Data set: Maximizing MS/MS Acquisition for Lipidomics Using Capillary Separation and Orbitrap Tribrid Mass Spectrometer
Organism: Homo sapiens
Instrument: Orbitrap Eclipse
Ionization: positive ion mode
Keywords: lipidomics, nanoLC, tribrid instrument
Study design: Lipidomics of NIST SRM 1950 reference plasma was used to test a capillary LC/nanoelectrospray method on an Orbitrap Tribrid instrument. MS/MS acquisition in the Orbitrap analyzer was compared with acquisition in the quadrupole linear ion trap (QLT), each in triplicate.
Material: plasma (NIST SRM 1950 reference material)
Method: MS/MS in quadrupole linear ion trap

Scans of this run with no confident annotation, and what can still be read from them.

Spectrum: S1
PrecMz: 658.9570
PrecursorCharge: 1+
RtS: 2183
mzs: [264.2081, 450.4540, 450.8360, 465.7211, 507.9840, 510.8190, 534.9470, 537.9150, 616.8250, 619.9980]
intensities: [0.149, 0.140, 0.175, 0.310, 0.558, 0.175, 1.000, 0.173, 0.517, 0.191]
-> Reads as inorganic or metal-containing ion. (p = 0.65)

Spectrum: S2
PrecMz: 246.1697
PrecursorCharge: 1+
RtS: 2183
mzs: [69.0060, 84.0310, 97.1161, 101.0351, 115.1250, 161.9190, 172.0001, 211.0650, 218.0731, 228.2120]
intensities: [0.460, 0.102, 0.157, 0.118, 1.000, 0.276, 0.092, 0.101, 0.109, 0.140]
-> Ion formula probably C12H24NO4+. A better scan would help confirm this. Much of the strong signal is not assigned to this ion.

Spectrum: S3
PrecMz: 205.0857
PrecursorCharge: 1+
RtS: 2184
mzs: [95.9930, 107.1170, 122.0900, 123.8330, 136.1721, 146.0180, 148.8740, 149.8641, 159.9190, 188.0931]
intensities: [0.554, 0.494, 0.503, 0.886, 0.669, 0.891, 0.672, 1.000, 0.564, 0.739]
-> Ion formula probably C12H13O3+. A better scan would help confirm this. Much of the strong signal is not assigned to this ion.

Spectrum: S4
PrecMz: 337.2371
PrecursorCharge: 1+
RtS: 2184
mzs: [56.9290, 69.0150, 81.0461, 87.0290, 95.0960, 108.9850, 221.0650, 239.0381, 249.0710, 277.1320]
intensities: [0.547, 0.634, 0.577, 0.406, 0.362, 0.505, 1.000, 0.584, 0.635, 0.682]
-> Ion formula probably C20H33O4+. Much of the strong signal is not assigned to this ion.

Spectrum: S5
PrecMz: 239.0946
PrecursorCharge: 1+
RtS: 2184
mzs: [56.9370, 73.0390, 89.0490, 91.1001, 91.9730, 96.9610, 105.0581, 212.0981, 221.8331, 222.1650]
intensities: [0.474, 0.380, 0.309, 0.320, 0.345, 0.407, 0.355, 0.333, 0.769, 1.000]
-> Unknown.

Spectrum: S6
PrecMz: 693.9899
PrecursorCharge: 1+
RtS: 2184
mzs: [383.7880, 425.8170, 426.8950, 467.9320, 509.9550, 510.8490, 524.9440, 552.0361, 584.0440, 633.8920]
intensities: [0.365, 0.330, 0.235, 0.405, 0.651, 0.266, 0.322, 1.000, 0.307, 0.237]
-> Reads as inorganic or metal-containing ion. (p = 0.65)

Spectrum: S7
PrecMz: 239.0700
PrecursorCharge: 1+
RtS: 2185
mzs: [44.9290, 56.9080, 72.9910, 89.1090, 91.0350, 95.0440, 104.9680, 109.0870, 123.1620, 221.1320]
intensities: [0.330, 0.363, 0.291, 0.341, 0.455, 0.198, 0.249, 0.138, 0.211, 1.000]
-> Not annotated.

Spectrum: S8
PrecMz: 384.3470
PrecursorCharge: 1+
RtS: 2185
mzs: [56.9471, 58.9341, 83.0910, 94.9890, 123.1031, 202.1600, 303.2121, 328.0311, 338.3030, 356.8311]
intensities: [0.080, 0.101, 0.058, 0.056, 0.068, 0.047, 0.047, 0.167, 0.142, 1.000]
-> Ion formula probably C23H46NO3+. Much of the strong signal is not assigned to this ion.

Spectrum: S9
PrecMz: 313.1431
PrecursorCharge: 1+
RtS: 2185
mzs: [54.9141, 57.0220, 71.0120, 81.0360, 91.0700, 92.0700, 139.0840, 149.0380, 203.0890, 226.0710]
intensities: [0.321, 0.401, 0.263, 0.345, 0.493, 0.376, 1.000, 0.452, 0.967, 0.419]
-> Unassigned.

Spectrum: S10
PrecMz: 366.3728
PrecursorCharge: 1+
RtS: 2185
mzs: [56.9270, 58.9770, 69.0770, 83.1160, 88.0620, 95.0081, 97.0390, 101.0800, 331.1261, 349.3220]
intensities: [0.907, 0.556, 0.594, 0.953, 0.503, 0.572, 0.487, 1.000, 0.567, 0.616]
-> Unassigned.

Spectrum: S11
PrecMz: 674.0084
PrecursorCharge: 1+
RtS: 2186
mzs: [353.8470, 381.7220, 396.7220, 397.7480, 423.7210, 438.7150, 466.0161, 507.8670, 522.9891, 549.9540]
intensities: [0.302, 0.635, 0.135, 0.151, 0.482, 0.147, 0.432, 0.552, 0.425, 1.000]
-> Reads as inorganic or metal-containing ion. (p = 0.65)

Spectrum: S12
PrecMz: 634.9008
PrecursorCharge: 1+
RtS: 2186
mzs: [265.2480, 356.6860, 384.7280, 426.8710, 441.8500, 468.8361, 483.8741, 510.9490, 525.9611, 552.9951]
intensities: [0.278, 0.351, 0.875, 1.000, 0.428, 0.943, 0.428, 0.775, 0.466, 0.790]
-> Reads as inorganic or metal-containing ion. (p = 0.65)

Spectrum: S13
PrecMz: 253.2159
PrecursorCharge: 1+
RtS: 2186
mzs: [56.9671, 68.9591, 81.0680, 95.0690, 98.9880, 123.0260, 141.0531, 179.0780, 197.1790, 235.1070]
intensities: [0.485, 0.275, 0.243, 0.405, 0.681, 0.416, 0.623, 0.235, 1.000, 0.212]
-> Unknown.

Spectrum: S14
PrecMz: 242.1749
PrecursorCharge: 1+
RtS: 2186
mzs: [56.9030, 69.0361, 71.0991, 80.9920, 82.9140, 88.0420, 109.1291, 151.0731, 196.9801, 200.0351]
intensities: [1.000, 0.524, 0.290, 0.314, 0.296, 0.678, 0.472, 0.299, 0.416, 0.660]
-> No confident match or formula.

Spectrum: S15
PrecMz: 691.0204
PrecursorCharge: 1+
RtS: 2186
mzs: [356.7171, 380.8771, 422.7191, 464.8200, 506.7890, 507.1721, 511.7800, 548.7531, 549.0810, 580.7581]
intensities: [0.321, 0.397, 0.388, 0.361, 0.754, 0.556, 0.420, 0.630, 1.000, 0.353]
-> Reads as inorganic or metal-containing ion. (p = 0.65)

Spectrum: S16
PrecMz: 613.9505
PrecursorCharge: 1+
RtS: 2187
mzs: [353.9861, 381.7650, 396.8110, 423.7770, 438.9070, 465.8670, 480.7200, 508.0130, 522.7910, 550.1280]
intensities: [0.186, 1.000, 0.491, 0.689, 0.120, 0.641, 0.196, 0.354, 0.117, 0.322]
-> Reads as inorganic or metal-containing ion. (p = 0.65)

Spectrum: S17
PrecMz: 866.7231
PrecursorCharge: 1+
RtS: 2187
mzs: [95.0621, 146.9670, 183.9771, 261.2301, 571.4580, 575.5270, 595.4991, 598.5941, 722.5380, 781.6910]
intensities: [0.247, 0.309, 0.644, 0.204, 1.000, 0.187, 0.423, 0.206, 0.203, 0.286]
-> Ion formula C55H96NO6+; adduct and structure open.

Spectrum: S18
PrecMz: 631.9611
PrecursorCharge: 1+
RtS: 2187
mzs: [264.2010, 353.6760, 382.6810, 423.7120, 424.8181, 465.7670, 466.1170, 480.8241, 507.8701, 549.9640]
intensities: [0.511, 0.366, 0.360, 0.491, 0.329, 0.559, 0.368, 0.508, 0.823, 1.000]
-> Reads as inorganic or metal-containing ion. (p = 0.65)

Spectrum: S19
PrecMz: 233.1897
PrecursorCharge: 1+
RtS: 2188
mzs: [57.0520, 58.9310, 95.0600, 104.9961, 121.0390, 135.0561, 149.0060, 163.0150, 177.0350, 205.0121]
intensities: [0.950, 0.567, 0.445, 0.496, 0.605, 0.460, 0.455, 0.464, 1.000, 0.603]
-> Unassigned.

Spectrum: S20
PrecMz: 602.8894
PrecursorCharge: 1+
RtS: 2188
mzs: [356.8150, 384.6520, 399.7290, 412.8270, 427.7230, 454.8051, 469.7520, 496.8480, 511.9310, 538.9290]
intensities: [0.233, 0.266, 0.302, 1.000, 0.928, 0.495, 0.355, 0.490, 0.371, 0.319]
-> Reads as inorganic or metal-containing ion. (p = 0.65)

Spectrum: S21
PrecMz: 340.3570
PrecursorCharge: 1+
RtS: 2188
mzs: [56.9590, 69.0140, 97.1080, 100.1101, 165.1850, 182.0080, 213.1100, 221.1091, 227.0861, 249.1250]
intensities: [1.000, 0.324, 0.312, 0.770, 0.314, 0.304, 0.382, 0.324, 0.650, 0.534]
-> Unassigned.

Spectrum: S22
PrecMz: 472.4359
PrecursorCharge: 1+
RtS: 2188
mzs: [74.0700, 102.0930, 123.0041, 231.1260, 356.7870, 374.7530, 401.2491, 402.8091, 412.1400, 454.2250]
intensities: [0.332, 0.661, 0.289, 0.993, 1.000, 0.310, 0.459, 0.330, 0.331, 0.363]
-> Ion formula probably C28H58NO4+. Much of the strong signal is not assigned to this ion.

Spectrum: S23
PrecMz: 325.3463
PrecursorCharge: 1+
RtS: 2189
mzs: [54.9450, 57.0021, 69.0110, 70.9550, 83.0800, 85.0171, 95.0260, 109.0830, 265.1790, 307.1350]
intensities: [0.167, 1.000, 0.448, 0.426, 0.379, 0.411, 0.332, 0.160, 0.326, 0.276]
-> Unknown.

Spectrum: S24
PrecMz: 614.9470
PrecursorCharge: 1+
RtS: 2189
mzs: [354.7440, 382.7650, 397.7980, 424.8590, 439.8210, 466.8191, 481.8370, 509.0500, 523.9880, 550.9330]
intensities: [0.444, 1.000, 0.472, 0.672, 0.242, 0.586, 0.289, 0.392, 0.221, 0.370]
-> Reads as inorganic or metal-containing ion. (p = 0.65)

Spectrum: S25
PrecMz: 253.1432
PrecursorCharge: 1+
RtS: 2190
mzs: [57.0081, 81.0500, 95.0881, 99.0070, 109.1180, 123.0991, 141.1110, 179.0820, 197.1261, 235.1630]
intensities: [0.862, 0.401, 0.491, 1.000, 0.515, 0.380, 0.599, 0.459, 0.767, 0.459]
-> Unknown.

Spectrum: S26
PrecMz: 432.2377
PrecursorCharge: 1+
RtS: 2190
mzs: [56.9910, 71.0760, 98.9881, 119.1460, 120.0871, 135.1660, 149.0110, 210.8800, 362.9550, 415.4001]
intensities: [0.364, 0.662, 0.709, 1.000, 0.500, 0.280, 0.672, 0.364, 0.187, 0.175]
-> No annotation.

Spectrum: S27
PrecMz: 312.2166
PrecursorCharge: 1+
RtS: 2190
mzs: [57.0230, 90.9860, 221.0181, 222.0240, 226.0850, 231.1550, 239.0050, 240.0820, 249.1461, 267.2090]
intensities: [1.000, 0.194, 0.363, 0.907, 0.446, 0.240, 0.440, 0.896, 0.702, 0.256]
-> Ion formula probably C17H30NO4+. A better scan would help confirm this. Much of the strong signal is not assigned to this ion.

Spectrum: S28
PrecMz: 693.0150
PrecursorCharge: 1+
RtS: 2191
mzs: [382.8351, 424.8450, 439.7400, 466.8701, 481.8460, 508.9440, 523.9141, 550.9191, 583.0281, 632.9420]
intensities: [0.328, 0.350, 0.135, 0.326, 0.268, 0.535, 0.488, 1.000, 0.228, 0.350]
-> Reads as inorganic or metal-containing ion. (p = 0.65)

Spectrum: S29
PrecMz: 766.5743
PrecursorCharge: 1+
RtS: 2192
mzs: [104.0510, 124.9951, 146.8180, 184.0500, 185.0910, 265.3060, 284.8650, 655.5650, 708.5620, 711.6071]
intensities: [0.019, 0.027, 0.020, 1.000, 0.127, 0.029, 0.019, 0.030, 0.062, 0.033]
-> Ion formula probably C44H81NO7P+.

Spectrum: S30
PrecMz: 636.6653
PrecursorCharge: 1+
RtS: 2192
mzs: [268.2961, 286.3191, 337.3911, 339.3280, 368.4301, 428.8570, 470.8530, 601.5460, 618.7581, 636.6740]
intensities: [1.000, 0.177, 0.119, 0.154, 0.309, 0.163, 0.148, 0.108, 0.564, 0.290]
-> Ion formula C42H86NO2+; adduct and structure open. A better scan would help confirm this. Much of the strong signal is not assigned to this ion.
